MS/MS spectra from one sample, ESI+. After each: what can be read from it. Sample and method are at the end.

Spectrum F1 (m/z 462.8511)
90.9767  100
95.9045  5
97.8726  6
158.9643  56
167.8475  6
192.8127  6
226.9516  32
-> Likely salt cluster ion: C4H8O10Cl2Na6K+. tR 323 s.

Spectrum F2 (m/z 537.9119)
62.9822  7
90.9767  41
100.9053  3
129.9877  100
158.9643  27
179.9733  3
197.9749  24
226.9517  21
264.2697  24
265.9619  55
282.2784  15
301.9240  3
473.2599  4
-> Likely inorganic or metal-containing ion. tR 333 s.

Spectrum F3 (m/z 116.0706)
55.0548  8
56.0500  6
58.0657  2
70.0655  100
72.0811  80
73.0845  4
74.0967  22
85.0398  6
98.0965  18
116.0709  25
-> Ion C5H10NO2+, likely [M+H]+ of C5H9NO2; structure open. tR 333 s.
Assigned peaks: m/z 116.0709 precursor | m/z 72.0811 C4H10N+ | m/z 70.0655 C4H8N+ | m/z 56.0500 C3H6N+ | m/z 55.0548 C4H7+

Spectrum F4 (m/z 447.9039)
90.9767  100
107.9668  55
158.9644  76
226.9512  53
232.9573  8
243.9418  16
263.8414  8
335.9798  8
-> Likely inorganic or metal-containing ion. tR 337 s.

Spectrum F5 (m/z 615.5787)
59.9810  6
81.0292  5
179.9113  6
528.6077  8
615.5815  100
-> Likely inorganic or metal-containing ion. tR 337 s.

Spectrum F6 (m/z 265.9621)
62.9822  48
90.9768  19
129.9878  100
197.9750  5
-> Likely inorganic or metal-containing ion. tR 338 s.

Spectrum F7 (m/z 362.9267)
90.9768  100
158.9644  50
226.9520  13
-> Likely salt cluster ion: C5H5O10Na6+. tR 339 s.

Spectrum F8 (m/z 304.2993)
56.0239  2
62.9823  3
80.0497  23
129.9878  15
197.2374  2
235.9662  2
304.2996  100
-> [M]+ of C21H38N; probably Cetylpyridinium, CCCCCCCCCCCCCCCC[n+]1ccccc1 or a near isomer. tR 339 s.
Candidates for C21H38N [M]+, with the chance of each: Cetylpyridinium, CCCCCCCCCCCCCCCC[n+]1ccccc1, p=73% | none of these, p=27%
Assigned peaks: m/z 304.2996 precursor | m/z 80.0497 C5H6N+

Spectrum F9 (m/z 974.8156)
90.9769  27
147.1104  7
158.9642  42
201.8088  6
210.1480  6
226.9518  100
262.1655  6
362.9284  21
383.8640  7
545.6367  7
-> Likely salt cluster ion: C14H10O24F6Na13+. tR 341 s.

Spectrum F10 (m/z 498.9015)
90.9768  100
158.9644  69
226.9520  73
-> Likely salt cluster ion: C7H3O10F6Na6+. tR 343 s.

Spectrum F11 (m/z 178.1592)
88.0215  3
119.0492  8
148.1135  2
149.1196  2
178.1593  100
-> Ion C12H20N+, likely [M+H]+ of C12H19N; structure open. tR 344 s.

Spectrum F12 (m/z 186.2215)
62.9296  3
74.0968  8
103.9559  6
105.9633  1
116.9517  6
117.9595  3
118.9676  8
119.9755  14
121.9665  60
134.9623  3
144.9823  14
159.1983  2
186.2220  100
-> Ion formula probably C12H28N+. tR 344 s.

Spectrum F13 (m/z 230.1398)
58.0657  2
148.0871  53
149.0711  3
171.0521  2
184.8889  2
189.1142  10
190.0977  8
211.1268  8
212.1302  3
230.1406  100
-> Ion formula probably C12H16N5+. tR 346 s.
Candidates for C12H15N5 [M+H]+, with the chance of each: Cc1cc(Nc2cc(C)nc(C)n2)nc(C)n1, p=18% | none of these, p=82%
Assigned peaks: m/z 230.1406 precursor | m/z 189.1142 C10H13N4+ | m/z 148.0871 C8H10N3+

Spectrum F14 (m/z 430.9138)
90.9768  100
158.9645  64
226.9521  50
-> Likely salt cluster ion: C6H6O12Na7+. tR 347 s.

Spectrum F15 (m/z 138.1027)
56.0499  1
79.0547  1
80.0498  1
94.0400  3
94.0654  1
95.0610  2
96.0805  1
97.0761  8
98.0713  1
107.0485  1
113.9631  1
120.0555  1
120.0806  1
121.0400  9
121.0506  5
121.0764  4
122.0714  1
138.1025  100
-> The ion is C7H12N3+. A better scan would help confirm this. tR 349 s.
Assigned peaks: m/z 138.1025 precursor | m/z 122.0714 C6H8N3+ | m/z 121.0764 C7H9N2+ | m/z 98.0713 C4H8N3+ | m/z 97.0761 C5H9N2+ | m/z 96.0805 C6H10N+ | m/z 95.0610 C5H7N2+ | m/z 94.0654 C6H8N+ | m/z 94.0400 C4H4N3+ | m/z 80.0498 C5H6N+ | m/z 79.0547 C6H7+ | m/z 56.0499 C3H6N+

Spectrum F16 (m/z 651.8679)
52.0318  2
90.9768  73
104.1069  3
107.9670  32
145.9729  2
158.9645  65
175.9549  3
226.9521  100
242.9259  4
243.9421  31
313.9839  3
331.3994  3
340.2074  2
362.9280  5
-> Likely inorganic or metal-containing ion. tR 350 s.

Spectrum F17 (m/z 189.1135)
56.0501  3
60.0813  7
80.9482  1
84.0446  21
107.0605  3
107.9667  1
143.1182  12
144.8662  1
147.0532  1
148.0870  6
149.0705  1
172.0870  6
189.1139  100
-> The ion is C10H13N4+. This ion alone may not settle the call. tR 350 s.

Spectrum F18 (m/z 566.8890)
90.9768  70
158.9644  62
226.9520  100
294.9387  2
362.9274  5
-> Likely inorganic or metal-containing ion. tR 350 s.

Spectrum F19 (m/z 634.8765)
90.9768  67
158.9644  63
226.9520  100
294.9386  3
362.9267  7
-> Likely inorganic or metal-containing ion. tR 351 s.

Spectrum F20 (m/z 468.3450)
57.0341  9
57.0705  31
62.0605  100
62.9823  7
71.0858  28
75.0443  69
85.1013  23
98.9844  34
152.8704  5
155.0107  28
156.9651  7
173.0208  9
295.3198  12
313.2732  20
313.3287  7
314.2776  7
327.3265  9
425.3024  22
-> A weak lead: LPE O-18:0, C23H50NO6P, [M+H]+. tR 352 s.
Assigned peaks: m/z 425.3024 C21H46O6P+ | m/z 327.3265 C21H43O2+ | m/z 313.2732 C19H37O3+ | m/z 173.0208 C3H10O6P+ | m/z 155.0107 C3H8O5P+ | m/z 98.9844 H4O4P+ | m/z 85.1013 C6H13+ | m/z 75.0443 C3H7O2+ | m/z 71.0858 C5H11+ | m/z 62.0605 C2H8NO+ | m/z 57.0705 C4H9+ | m/z 57.0341 C3H5O+

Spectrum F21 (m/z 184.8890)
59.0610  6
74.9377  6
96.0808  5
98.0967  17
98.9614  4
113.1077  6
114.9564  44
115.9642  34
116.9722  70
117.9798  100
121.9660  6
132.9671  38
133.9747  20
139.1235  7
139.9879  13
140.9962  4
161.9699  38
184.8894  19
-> Likely inorganic or metal-containing ion. tR 352 s.

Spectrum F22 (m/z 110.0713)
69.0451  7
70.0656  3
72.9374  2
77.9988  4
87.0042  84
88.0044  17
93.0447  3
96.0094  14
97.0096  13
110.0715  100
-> The ion is C5H8N3+. A better scan would help confirm this. Some main peaks are unassigned, so the spectrum may be mixed. tR 352 s.

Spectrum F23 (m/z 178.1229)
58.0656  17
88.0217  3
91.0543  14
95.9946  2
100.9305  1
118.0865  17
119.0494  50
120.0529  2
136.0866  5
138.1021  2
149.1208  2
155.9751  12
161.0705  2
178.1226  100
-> Ion C11H16NO+, likely [M]+ of C11H16NO; structure open. A better scan would help confirm this. tR 353 s.
Candidates for C11H16NO [M]+, with the chance of each: trimethyl(phenacyl)azanium, C[N+](C)(C)CC(=O)c1ccccc1, p=13% | (2-formylphenyl)methyl-trimethylazanium, C[N+](C)(C)Cc1ccccc1C=O, p=11% | (4-formylphenyl)methyl-trimethylazanium, C[N+](C)(C)Cc1ccc(C=O)cc1, p=4% | none of these, p=72%
Assigned peaks: m/z 178.1226 precursor | m/z 119.0494 C8H7O+ | m/z 91.0543 C7H7+ | m/z 58.0656 C3H8N+

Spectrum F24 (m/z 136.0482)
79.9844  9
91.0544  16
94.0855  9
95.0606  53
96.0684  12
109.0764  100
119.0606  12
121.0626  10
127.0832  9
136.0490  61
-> The ion is C4H7N3NaO+. This ion alone may not settle the call. tR 353 s.

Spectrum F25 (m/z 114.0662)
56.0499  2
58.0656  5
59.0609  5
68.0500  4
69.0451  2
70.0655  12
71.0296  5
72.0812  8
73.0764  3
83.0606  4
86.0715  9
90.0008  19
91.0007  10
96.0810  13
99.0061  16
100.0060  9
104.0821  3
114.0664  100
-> The ion is C4H8N3O+. A better scan would help confirm this. tR 354 s.
